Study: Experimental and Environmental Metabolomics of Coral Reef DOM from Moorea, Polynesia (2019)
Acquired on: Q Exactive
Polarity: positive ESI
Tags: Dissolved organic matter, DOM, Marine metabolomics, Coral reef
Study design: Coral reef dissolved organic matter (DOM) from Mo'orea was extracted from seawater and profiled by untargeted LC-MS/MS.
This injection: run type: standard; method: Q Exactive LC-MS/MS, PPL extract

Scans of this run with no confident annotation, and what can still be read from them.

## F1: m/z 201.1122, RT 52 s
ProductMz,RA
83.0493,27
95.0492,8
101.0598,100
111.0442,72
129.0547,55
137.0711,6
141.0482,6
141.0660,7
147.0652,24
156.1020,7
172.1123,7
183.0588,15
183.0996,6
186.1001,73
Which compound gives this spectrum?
Ion formula C10H17O4+; adduct and structure open. A better scan would help confirm this. (p = 0.98).
Peaks: 147.0652 = C6H11O4+; 129.0547 = C6H9O3+; 111.0442 = C6H7O2+; 101.0598 = C5H9O2+; 95.0492 = C6H7O+; 83.0493 = C5H7O+

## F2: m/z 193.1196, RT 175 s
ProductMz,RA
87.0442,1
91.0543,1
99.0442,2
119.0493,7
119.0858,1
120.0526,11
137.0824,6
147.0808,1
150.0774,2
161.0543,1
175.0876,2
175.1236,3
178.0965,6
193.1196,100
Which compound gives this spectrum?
Tentative composition C8H13N6+.

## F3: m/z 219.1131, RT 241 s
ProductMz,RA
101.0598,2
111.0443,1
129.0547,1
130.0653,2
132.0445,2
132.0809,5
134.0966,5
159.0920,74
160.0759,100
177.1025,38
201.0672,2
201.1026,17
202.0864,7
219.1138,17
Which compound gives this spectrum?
Tentatively N-Acetylserotonin, CC(=O)NCCc1c[nH]c2ccc(O)cc12 or a related isomer (C12H14N2O2, [M+H]+). (p = 0.52).
Chance of each structure for C12H14N2O2 [M+H]+: N-Acetylserotonin, CC(=O)NCCc1c[nH]c2ccc(O)cc12: 9%; N-[2-(2-oxo-1,3-dihydroindol-3-yl)ethyl]acetamide, CC(=O)NCCC1C(=O)Nc2ccccc21: 9%; 1-acetyl-1,2,3,3a,8,8ahexahydropyrrolo[2,3-b]indol-3a-ol, CC(=O)N1CCC2(O)c3ccccc3NC12: 4%; other: 78%
Peaks: 219.1138 = C12H15N2O2+ (precursor); 202.0864 = C12H12NO2+; 201.1026 = C12H13N2O+; 177.1025 = C10H13N2O+; 160.0759 = C10H10NO+; 159.0920 = C10H11N2+; 134.0966 = C9H12N+; 132.0809 = C9H10N+

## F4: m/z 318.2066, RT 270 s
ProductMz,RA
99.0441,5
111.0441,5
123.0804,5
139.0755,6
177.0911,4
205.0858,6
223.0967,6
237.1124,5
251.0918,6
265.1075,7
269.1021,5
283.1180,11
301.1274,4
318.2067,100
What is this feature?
Tentative composition C19H28NO3+. (p = 0.54).
Peaks: 318.2067 = C19H28NO3+ (precursor); 205.0858 = C12H13O3+; 177.0911 = C11H13O2+; 139.0755 = C8H11O2+; 123.0804 = C8H11O+; 111.0441 = C6H7O2+; 99.0441 = C5H7O2+

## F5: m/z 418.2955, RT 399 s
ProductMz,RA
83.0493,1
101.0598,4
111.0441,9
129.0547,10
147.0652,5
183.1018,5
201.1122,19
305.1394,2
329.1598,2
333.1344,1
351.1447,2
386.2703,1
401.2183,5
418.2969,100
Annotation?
Tentative composition C25H40NO4+. (p = 0.57).
Peaks: 418.2969 = C25H40NO4+ (precursor); 386.2703 = C24H36NO3+; 201.1122 = C10H17O4+; 183.1018 = C10H15O3+; 147.0652 = C6H11O4+; 129.0547 = C6H9O3+; 111.0441 = C6H7O2+; 101.0598 = C5H9O2+; 83.0493 = C5H7O+

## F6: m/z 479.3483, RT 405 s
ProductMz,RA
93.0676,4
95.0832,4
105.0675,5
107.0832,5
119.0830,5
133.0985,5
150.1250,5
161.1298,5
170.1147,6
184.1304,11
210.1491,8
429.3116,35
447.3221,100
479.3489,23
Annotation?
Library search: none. Formula candidates: C27H47N2O5+ (score 0.16, explains 38%). Precursor loses CH4O to 447.3221.

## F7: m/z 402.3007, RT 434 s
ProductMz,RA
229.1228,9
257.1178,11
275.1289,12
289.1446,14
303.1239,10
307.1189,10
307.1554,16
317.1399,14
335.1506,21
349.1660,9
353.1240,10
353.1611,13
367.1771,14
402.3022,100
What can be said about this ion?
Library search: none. No confident formula.

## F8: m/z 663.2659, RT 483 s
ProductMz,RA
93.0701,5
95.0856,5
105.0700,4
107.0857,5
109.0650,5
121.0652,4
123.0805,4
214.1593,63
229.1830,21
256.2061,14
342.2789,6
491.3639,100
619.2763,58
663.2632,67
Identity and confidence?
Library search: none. No confident formula. Precursor loses CO2 to 619.2763. By mass alone: 109.0650 C7H9O+.
